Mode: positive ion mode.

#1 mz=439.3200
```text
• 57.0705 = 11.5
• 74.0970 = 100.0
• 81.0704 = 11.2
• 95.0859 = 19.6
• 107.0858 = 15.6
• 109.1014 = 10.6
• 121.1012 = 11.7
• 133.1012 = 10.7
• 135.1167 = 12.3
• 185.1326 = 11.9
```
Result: Ion formula C29H43O3+; adduct and structure open. A better scan would help confirm this. (p = 0.97). Eluted at 6.3 min.
Assigned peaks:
57.0705 = C4H9+
81.0704 = C6H9+
95.0859 = C7H11+
107.0858 = C8H11+
109.1014 = C8H13+
135.1167 = C10H15+
185.1326 = C14H17+

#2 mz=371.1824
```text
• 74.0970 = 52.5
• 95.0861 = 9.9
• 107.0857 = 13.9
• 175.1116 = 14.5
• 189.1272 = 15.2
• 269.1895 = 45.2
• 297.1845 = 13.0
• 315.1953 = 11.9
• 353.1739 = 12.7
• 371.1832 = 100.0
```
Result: Ion C20H28NaO5+, likely [M+Na]+ of C20H28O5; structure open. (p = 0.77). Eluted at 6.3 min.
Assigned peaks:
95.0861 = C7H11+
107.0857 = C8H11+
175.1116 = C12H15O+ (C8H13NaO4 lost)
189.1272 = C13H17O+ (C7H11NaO4 lost)
269.1895 = C19H25O+ (CH3NaO4 lost)
297.1845 = C20H25O2+ (H3NaO3 lost)
353.1739 = C20H26NaO4+ (H2O lost)
371.1832 = precursor

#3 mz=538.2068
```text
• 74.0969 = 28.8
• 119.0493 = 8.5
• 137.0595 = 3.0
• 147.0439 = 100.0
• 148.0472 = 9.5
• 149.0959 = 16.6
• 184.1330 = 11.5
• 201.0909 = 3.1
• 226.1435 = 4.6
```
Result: Tentative composition C29H32NO9+. This ion alone may not settle the call. (p = 0.87). Eluted at 6.3 min.
Assigned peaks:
119.0493 = C8H7O+
147.0439 = C9H7O2+
184.1330 = C10H18NO2+
226.1435 = C12H20NO3+

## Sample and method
Source given for the study: environmental samples
Acquired on: Q Exactive HF
Preparation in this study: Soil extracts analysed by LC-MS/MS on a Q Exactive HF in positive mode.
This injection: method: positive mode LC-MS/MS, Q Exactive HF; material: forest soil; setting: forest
Dataset: Tuebingen Forest Soil Meta-Metabolome
